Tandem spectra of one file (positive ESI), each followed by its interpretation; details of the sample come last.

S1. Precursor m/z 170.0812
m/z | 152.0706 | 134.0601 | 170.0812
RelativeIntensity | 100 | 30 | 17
label | C8H10NO2+ loss of H2O | C8H8NO+ loss of 2 H2O | C8H12NO3+ (precursor)
Assignment: Likely pyridoxine, Cc1ncc(CO)c(CO)c1O or a close isomer (C8H11NO3, [M+H]+). tR 16 s.
Ranked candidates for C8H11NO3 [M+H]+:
  pyridoxine, Cc1ncc(CO)c(CO)c1O 46%
  none of these 54%

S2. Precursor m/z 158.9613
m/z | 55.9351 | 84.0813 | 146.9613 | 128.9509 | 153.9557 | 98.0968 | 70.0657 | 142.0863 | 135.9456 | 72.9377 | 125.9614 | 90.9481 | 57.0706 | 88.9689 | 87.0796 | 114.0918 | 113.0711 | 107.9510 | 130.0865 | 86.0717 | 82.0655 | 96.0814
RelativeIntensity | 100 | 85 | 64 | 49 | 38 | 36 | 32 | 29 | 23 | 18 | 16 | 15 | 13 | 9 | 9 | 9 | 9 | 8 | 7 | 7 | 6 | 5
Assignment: Likely iron adduct ion: FeC3H5NO3+. tR 14 s.

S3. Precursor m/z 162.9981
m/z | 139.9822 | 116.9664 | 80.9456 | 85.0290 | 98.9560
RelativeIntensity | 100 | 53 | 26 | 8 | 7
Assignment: Likely inorganic or metal-containing ion. This scan alone may not settle the call. tR 14 s.

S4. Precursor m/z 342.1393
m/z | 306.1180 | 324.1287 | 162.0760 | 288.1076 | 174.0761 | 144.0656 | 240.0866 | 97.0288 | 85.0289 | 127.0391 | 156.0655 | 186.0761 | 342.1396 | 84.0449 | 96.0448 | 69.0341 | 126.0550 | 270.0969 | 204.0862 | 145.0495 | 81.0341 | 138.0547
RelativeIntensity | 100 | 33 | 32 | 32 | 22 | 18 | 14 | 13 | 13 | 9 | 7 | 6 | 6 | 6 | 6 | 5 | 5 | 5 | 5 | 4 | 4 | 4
label | - | C12H22NO9+ loss of H2O | C6H12NO4+ | C12H18NO7+ loss of 3 H2O | C7H12NO4+ | C6H10NO3+ | C11H14NO5+ | C5H5O2+ | C4H5O2+ | C6H7O3+ | C7H10NO3+ | C8H12NO4+ | C12H24NO10+ (precursor) | C4H6NO+ | C5H6NO+ | C4H5O+ | C6H8NO2+ | C12H16NO6+ loss of H8O4 | C8H14NO5+ | C6H9O4+ | C5H5O+ | C7H8NO2+
Assignment: C12H24NO10+; most likely C12H23NO10 as [M+H]+. No structure assigned. tR 15 s.

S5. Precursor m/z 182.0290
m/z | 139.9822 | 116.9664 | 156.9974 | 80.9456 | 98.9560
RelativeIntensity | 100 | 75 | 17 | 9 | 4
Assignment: Likely inorganic or metal-containing ion. tR 5 s.

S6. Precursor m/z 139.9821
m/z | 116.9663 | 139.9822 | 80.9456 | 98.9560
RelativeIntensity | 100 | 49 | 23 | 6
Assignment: Likely inorganic or metal-containing ion. tR 3 s.

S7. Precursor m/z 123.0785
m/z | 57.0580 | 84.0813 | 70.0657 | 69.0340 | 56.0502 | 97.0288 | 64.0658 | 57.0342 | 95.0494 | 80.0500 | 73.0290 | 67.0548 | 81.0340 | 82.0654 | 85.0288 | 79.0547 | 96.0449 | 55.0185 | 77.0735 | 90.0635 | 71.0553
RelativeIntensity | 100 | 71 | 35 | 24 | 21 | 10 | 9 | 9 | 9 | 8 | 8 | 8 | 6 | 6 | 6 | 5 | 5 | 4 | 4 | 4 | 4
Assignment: Low-mass fragments fit 82.0654 C5H8N+, 80.0500 C5H6N+, 79.0547 C6H7+, 70.0657 C4H8N+, 67.0548 C5H7+. tR 15 s.

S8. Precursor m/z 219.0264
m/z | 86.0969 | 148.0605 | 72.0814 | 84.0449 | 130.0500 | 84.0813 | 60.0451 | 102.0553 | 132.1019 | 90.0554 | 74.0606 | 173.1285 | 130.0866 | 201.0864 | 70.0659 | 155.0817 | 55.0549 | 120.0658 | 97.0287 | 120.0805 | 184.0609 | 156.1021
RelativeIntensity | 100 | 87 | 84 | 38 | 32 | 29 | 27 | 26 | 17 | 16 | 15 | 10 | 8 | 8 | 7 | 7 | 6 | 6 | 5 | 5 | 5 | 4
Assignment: Low-mass fragments fit 130.0500 C5H8NO3+, 102.0553 C4H8NO2+, 97.0287 C5H5O2+, 90.0554 C3H8NO2+, 84.0449 C4H6NO+, 74.0606 C3H8NO+. tR 16 s.

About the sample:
Listed for the study as a whole: Botrytis cinerea, Bacillus subtilis
Acquired on: Q Exactive HF
Preparation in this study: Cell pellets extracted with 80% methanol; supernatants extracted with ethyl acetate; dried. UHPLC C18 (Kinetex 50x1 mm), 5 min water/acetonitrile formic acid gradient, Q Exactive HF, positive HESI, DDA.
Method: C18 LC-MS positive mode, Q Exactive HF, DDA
Title: Botrytis-Bacillus - Interaction
Tags: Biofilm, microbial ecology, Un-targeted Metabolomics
